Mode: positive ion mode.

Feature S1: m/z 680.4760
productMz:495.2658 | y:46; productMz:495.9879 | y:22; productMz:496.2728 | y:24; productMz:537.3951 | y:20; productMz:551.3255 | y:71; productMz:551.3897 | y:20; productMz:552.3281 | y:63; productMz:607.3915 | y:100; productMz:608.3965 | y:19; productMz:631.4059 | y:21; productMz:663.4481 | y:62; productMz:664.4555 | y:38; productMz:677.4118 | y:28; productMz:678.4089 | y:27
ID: Tentative composition C42H67NO4P+. A better scan would help confirm this. Observed at 13.0 min.

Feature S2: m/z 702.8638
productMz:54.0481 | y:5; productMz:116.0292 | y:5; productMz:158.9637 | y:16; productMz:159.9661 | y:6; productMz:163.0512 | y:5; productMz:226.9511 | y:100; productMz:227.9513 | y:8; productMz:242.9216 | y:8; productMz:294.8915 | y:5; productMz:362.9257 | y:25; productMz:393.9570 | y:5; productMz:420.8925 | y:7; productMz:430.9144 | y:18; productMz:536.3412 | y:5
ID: Likely salt cluster ion: C7H14O21P2Na9+. A better scan would help confirm this. Observed at 13.2 min.

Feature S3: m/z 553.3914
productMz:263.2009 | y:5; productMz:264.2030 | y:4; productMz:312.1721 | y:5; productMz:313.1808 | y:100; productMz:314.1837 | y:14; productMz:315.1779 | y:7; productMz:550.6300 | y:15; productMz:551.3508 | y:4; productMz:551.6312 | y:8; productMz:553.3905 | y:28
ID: Tentative composition C30H58NaO5S+. Observed at 10.9 min.
Chance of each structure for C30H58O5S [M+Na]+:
- Didodecyl 3,3'-sulphinylbispropionate, CCCCCCCCCCCCOC(=O)CC[S+]([O-])CCC(=O)OCCCCCCCCCCCC: 0.37
- not listed: 0.63

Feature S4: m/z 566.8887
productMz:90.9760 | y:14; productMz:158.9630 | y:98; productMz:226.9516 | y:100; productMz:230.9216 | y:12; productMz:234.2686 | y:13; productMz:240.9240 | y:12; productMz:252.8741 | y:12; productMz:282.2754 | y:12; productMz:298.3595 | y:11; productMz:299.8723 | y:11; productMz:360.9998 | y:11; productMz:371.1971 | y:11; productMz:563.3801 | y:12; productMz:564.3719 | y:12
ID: Reads as inorganic or metal-containing ion. A better scan would help confirm this. Observed at 13.2 min.

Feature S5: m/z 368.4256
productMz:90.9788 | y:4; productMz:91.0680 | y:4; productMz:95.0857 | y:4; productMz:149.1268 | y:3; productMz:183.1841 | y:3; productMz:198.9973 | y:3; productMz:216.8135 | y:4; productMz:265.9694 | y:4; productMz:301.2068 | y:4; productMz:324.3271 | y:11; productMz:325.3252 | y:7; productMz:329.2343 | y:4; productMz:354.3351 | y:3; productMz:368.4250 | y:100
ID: Ion formula C25H54N+; adduct and structure open. A better scan would help confirm this. Observed at 12.0 min.

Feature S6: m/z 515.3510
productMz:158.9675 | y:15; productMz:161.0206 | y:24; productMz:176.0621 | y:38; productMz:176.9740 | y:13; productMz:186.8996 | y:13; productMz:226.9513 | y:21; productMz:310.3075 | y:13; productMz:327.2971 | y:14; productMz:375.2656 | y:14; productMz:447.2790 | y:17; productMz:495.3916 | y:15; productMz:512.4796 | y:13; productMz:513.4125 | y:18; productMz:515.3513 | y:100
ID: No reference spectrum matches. No formula scored well. Observed at 12.5 min.

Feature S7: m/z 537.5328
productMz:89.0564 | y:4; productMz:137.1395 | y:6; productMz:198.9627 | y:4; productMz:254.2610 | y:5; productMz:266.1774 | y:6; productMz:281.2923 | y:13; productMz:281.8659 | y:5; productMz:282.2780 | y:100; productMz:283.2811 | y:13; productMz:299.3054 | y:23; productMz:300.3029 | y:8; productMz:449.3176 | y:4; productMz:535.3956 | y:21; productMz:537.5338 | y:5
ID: Tentative composition C34H69N2O2+. A better scan would help confirm this. Observed at 10.7 min.
Chance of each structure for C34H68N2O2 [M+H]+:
- N-[2-(hexadecanoylamino)ethyl]hexadecanamide, CCCCCCCCCCCCCCCC(=O)NCCNC(=O)CCCCCCCCCCCCCCC: 0.19
- 2-hexyl-N-[2-(2-hexyldecanoylamino)ethyl]decanamide, CCCCCCCCC(CCCCCC)C(=O)NCCNC(=O)C(CCCCCC)CCCCCCCC: 0.03
- not listed: 0.78

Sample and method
Organism: Pseudomonas aeruginosa
MS platform: maXis
Study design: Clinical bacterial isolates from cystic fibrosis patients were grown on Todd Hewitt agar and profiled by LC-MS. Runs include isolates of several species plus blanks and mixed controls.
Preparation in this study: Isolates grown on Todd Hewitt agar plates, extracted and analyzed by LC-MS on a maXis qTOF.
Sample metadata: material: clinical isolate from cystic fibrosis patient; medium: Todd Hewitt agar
Project: CF Strains Todd Hewitt Agar
